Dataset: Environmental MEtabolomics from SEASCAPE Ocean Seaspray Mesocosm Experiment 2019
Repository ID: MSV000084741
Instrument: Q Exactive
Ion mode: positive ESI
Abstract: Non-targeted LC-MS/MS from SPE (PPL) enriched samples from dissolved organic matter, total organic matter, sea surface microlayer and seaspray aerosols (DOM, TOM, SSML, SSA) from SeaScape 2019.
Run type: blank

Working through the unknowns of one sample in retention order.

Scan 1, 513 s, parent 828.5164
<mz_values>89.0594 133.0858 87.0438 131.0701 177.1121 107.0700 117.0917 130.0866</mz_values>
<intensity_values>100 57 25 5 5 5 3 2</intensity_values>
<annotation>"C4H9O2+" "C6H13O3+" "C4H7O2+" "C6H11O3+" "C8H17O4+" "C4H11O3+" "" ""</annotation>
Which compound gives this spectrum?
[M+NH4]+ of C36H74O19; best candidate, uncertain: OCCOCCOCCOCCOCCOCCOCCOCCOCCOCCOCCOCCOCCOCCOCCOCCOCCOCCO.
Ranked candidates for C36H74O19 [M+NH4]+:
OCCOCCOCCOCCOCCOCCOCCOCCOCCOCCOCCOCCOCCOCCOCCOCCOCCOCCO: 69%
not listed: 31%

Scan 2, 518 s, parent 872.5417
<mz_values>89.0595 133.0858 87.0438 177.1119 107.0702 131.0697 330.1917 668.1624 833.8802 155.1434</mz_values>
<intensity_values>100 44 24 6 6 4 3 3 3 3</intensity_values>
<annotation>"C4H9O2+ (*CCOCCO)" "C6H13O3+ (*CCOCCOCCO)" "C4H7O2+" "C8H17O4+ (*CCOCCOCCOCCO)" "C4H11O3+ (*OCCOCCO)" "" "" "" "" ""</annotation>
Identity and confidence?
[M+NH4]+ of C38H78O20, probably OCCOCCOCCOCCOCCOCCOCCOCCOCCOCCOCCOCCOCCOCCOCCOCCOCCOCCOCCO.
Ranked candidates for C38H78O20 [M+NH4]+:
OCCOCCOCCOCCOCCOCCOCCOCCOCCOCCOCCOCCOCCOCCOCCOCCOCCOCCOCCO: 72%
not listed: 28%

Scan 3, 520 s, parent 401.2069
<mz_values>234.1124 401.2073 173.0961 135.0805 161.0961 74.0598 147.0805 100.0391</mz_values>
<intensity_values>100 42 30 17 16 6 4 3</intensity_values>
<annotation>"C13H16NO3+" "C22H29N2O5+ precursor" "C12H13O+" "C9H11O+" "C11H13O+" "C3H8NO+" "" ""</annotation>
Best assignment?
C22H29N2O5+; most likely C22H28N2O5 as [M+H]+. No structure assigned.
Ranked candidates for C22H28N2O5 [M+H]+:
CC(Cc1ccc(OCC2CNC(=O)O2)cc1)NCC(O)COc1ccccc1 (in silico): 20%
not listed: 80%

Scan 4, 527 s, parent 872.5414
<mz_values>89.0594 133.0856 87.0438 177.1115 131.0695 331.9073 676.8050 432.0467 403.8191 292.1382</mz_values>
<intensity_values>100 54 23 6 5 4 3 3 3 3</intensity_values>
<annotation>"C4H9O2+ (*CCOCCO)" "C6H13O3+ (*CCOCCOCCO)" "C4H7O2+" "C8H17O4+ (*CCOCCOCCOCCO)" "C6H11O3+" "" "" "" "" ""</annotation>
What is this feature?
[M+NH4]+ of C38H78O20, probably OCCOCCOCCOCCOCCOCCOCCOCCOCCOCCOCCOCCOCCOCCOCCOCCOCCOCCOCCO. Likely class: Organooxygen compounds.
Ranked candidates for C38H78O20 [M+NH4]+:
OCCOCCOCCOCCOCCOCCOCCOCCOCCOCCOCCOCCOCCOCCOCCOCCOCCOCCOCCO: 72%
not listed: 28%

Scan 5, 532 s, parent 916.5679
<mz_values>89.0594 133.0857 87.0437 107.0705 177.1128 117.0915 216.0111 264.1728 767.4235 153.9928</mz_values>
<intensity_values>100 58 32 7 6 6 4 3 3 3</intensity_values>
<annotation>"C4H9O2+ (*CCOCCO)" "C6H13O3+ (*CCOCCOCCO)" "C4H7O2+" "C4H11O3+ (*OCCOCCO)" "C8H17O4+ (*CCOCCOCCOCCO)" "C6H13O2+" "" "" "" ""</annotation>
Annotation?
[M+NH4]+ of C40H82O21, probably OCCOCCOCCOCCOCCOCCOCCOCCOCCOCCOCCOCCOCCOCCOCCOCCOCCOCCOCCOCCO. Likely class: Organooxygen compounds.
Ranked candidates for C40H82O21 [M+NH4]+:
OCCOCCOCCOCCOCCOCCOCCOCCOCCOCCOCCOCCOCCOCCOCCOCCOCCOCCOCCOCCO: 76%
not listed: 24%

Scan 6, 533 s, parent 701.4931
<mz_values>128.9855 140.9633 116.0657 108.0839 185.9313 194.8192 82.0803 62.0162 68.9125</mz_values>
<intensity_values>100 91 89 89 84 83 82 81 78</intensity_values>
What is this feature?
Ion formula C36H66N6NaO6+; adduct and structure open. Another ion of the same compound would help confirm this.

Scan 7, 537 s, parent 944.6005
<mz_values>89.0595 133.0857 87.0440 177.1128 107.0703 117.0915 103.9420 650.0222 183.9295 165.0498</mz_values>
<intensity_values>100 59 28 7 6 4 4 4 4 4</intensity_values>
<annotation>"C4H9O2+" "C6H13O3+" "C4H7O2+" "C8H17O4+" "C4H11O3+" "C6H13O2+" "" "" "" ""</annotation>
Identity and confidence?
Ion formula probably C42H90NO21+.

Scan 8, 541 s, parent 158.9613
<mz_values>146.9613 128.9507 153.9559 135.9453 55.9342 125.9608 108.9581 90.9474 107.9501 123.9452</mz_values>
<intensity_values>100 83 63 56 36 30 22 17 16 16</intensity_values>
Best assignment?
Reads as inorganic or metal-containing ion.

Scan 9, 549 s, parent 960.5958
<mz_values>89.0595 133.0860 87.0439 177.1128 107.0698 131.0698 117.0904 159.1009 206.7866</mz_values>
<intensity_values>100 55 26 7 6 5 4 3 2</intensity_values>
<annotation>"C4H9O2+ (*CCOCCO)" "C6H13O3+ (*CCOCCOCCO)" "C4H7O2+" "C8H17O4+ (*CCOCCOCCOCCO)" "C4H11O3+ (*OCCOCCO)" "C6H11O3+" "C6H13O2+" "" ""</annotation>
Identity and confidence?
[M+NH4]+ of C42H86O22, probably OCCOCCOCCOCCOCCOCCOCCOCCOCCOCCOCCOCCOCCOCCOCCOCCOCCOCCOCCOCCOCCO.
Ranked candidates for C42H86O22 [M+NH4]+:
OCCOCCOCCOCCOCCOCCOCCOCCOCCOCCOCCOCCOCCOCCOCCOCCOCCOCCOCCOCCOCCO: 76%
not listed: 24%

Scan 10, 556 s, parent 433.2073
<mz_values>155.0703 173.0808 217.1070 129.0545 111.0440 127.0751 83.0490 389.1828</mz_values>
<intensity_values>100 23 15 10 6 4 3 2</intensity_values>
<annotation>"C8H11O3+" "C8H13O4+" "C10H17O5+" "C6H9O3+" "C6H7O2+" "" "" ""</annotation>
Best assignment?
Tentatively 1,4,7,14,17,20-hexaoxacyclohexacosane-8,13,21,26-tetrone, O=C1CCCCC(=O)OCCOCCOC(=O)CCCCC(=O)OCCOCCO1 or a related isomer (C20H32O10, [M+H]+). Likely class: Carboxylic acids and derivatives.
Ranked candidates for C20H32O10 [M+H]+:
1,4,7,14,17,20-hexaoxacyclohexacosane-8,13,21,26-tetrone, O=C1CCCCC(=O)OCCOCCOC(=O)CCCCC(=O)OCCOCCO1: 39%
not listed: 61%

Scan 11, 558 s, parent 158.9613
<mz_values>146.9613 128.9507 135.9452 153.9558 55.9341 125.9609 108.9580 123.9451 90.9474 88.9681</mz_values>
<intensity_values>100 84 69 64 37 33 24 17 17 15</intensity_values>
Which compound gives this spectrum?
Reads as inorganic or metal-containing ion.

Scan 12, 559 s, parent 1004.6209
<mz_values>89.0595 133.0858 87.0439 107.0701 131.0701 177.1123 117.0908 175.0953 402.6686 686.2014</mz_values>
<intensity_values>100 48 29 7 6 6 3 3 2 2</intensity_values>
<annotation>"C4H9O2+ (*CCOCCO)" "C6H13O3+ (*CCOCCOCCO)" "C4H7O2+" "C4H11O3+ (*OCCOCCO)" "C6H11O3+" "C8H17O4+ (*CCOCCOCCOCCO)" "" "" "" ""</annotation>
What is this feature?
[M+NH4]+ of C44H90O23, probably OCCOCCOCCOCCOCCOCCOCCOCCOCCOCCOCCOCCOCCOCCOCCOCCOCCOCCOCCOCCOCCOCCO. Likely class: Organooxygen compounds.
Ranked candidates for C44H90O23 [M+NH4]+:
OCCOCCOCCOCCOCCOCCOCCOCCOCCOCCOCCOCCOCCOCCOCCOCCOCCOCCOCCOCCOCCOCCO: 74%
not listed: 26%

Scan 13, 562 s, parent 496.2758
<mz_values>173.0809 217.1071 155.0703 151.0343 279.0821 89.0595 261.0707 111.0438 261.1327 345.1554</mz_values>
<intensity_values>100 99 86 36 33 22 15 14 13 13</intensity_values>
<annotation>"C8H13O4+" "C10H17O5+" "C8H11O3+" "" "" "C4H9O2+" "" "C6H7O2+" "C12H21O6+" ""</annotation>
What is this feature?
C22H42NO11+; most likely C22H38O11 as [M+NH4]+. No structure assigned.

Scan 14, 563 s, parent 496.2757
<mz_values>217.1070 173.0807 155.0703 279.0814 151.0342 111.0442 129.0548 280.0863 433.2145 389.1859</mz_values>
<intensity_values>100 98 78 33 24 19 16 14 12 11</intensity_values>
<annotation>"C10H17O5+" "C8H13O4+" "C8H11O3+" "" "" "C6H7O2+" "C6H9O3+" "" "" ""</annotation>
Identity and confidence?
C22H42NO11+; most likely C22H38O11 as [M+NH4]+. No structure assigned.

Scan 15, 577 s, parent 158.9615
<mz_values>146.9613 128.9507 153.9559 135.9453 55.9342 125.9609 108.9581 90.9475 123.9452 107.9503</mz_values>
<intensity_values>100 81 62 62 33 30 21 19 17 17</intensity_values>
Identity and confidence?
Reads as inorganic or metal-containing ion.

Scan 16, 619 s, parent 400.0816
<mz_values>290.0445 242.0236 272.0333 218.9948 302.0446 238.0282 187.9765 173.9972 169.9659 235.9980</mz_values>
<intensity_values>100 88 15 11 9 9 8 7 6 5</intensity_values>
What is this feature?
Likely iron adduct ion: FeC16H24O8+.

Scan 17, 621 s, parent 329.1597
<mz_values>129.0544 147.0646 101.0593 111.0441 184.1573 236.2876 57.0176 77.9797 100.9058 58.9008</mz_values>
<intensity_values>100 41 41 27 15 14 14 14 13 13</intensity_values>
<annotation>"C6H9O3+" "C6H11O4+" "C5H9O2+" "C6H7O2+" "" "" "" "" "" ""</annotation>
What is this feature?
C16H25O7+; most likely C16H24O7 as [M+H]+. No structure assigned.

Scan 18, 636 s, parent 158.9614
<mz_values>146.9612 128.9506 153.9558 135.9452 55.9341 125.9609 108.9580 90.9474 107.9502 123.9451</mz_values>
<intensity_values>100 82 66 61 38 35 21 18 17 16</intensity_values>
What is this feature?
Reads as inorganic or metal-containing ion.

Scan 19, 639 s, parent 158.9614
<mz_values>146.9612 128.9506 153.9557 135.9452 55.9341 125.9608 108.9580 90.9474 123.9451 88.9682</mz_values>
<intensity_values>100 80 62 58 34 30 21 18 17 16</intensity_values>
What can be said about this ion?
Reads as inorganic or metal-containing ion.

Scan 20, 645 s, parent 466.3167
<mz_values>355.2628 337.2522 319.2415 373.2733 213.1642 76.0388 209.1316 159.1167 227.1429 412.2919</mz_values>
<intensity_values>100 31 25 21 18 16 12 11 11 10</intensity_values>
<annotation>"C24H35O2+" "C24H33O+" "C24H31+" "C24H37O3+" "C16H21+" "C2H6NO2+" "C16H17+" "C12H15+" "C16H19O+" ""</annotation>
Best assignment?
[M+H]+ of C26H43NO6; probably CC(CCC(=O)O)C1CCC2C3C(O)CC4CC(NCC(=O)O)CCC4(C)C3CC(O)C12C or a near isomer.
Ranked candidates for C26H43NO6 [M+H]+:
CC(CCC(=O)O)C1CCC2C3C(O)CC4CC(NCC(=O)O)CCC4(C)C3CC(O)C12C: 18%
CC(CCC(=O)O)C1CCC2C3C(O)CC4CC(OC(=O)CN)CCC4(C)C3CC(O)C12C: 12%
CC(CCC(=O)NCC(=O)O)C1CCC2C3(O)CCC4CC(O)CCC4(C)C3CC(O)C12C: 4%
glycocholic acid, CC(CCC(=O)NCC(=O)O)C1CCC2C3C(O)CC4CC(O)CCC4(C)C3CC(O)C12C: 3%
not listed: 63%

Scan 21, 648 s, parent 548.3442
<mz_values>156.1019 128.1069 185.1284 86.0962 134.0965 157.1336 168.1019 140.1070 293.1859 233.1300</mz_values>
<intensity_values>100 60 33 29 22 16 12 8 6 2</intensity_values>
<annotation>"C8H14NO2+" "C7H14NO+" "C9H17N2O2+" "C5H12N+" "C9H12N+" "C8H17N2O+" "C9H14NO2+" "C8H14NO+" "C16H25N2O3+" ""</annotation>
What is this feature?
Ion formula probably C28H46N5O6+.

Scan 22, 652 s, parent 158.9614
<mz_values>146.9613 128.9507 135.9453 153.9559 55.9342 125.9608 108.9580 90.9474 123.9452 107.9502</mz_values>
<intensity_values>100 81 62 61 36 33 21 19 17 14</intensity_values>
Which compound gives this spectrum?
Reads as inorganic or metal-containing ion.

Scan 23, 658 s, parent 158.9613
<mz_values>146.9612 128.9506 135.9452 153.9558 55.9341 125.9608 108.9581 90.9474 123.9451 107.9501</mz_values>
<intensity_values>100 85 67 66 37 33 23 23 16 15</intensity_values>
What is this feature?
Reads as inorganic or metal-containing ion.

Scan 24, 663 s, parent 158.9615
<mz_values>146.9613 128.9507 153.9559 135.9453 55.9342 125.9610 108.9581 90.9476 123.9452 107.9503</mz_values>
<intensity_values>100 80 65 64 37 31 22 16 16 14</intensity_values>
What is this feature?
Reads as inorganic or metal-containing ion.

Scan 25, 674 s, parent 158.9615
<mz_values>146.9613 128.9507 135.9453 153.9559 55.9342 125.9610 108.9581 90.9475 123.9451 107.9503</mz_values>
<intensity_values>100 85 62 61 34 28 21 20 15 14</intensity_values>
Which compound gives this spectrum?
Reads as inorganic or metal-containing ion.

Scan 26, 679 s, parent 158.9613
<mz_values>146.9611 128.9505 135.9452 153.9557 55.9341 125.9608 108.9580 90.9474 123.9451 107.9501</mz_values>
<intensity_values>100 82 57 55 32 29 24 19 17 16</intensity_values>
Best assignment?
Reads as inorganic or metal-containing ion.

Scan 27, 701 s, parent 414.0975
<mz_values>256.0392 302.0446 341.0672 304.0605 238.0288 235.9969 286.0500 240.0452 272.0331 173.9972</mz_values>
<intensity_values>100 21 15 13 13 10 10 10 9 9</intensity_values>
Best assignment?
Likely iron adduct ion: FeC17H26O8+.

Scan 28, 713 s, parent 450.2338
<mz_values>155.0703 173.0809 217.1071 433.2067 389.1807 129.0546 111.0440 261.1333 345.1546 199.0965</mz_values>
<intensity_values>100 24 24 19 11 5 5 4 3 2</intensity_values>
<annotation>"C8H11O3+" "C8H13O4+" "C10H17O5+" "C20H33O10+" "C18H29O9+" "C6H9O3+" "C6H7O2+" "C12H21O6+" "" ""</annotation>
What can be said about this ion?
[M+NH4]+ of C20H32O10, probably 1,4,7,14,17,20-hexaoxacyclohexacosane-8,13,21,26-tetrone, O=C1CCCCC(=O)OCCOCCOC(=O)CCCCC(=O)OCCOCCO1. Likely class: Carboxylic acids and derivatives.
Ranked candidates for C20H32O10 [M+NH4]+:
1,4,7,14,17,20-hexaoxacyclohexacosane-8,13,21,26-tetrone, O=C1CCCCC(=O)OCCOCCOC(=O)CCCCC(=O)OCCOCCO1: 72%
not listed: 28%

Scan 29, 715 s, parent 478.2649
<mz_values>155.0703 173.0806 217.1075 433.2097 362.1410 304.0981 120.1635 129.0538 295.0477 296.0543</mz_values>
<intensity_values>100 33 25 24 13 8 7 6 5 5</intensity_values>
<annotation>"C8H11O3+" "C8H13O4+" "C10H17O5+" "" "" "" "" "C6H9O3+" "" ""</annotation>
What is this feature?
Ion formula probably C22H40NO10+.

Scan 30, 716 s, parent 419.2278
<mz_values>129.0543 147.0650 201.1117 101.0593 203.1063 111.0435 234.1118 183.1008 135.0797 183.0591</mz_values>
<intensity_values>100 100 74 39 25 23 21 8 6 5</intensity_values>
<annotation>"C6H9O3+" "C6H11O4+" "C10H17O4+" "C5H9O2+" "C13H15O2+" "C6H7O2+" "" "C10H15O3+" "C9H11O+" ""</annotation>
Which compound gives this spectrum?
[M+H]+ of C20H34O9; best candidate, uncertain: (AA-BD)2 linear, O=C(O)CCCCC(=O)OCCCCOC(=O)CCCCC(=O)OCCCCO. Likely class: Hydroxy acids and derivatives.
Ranked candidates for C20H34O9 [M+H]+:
(AA-BD)2 linear, O=C(O)CCCCC(=O)OCCCCOC(=O)CCCCC(=O)OCCCCO: 59%
not listed: 41%

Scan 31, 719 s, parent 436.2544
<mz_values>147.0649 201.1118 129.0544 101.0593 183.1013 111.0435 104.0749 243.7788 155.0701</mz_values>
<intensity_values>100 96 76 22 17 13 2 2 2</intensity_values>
<annotation>"C6H11O4+ (*OC(=O)CCCCC(=O)O)" "C10H17O4+" "C6H9O3+" "C5H9O2+ (*CCCCC(=O)O)" "C10H15O3+" "C6H7O2+" "" "" ""</annotation>
Best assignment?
[M+NH4]+ of C20H34O9, probably (AA-BD)2 linear, O=C(O)CCCCC(=O)OCCCCOC(=O)CCCCC(=O)OCCCCO. Likely class: Hydroxy acids and derivatives.
Ranked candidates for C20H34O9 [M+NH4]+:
(AA-BD)2 linear, O=C(O)CCCCC(=O)OCCCCOC(=O)CCCCC(=O)OCCCCO: 81%
not listed: 19%

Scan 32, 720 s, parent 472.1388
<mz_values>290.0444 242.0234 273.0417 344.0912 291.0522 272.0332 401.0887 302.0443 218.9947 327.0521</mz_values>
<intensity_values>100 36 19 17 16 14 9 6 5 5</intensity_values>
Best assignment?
Candidate ion formulas, none certain: C27H22NO7+ (score 0.85, explains 91%); C19H26N3O9S+ (score 0.08, explains 100%).

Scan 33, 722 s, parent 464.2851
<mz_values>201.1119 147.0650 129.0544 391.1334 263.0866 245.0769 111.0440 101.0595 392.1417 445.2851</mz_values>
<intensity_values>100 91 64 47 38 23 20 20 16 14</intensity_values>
<annotation>"C10H17O4+" "C6H11O4+" "C6H9O3+" "" "" "" "C6H7O2+" "C5H9O2+" "" ""</annotation>
What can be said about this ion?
Ion formula probably C22H42NO9+. This spectrum alone may not be enough to confirm it.

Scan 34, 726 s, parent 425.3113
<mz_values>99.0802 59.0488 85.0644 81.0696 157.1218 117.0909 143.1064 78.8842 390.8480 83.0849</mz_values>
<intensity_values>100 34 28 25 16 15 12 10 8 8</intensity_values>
<annotation>"C6H11O+" "C3H7O+" "C5H9O+" "C6H9+" "C9H17O2+" "C6H13O2+" "C8H15O2+" "" "" "C6H11+"</annotation>
What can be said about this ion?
Tentatively PPG (7), CC(O)COC(C)COC(C)COC(C)COC(C)COC(C)COC(C)CO or a related isomer (C21H44O8, [M+H]+).
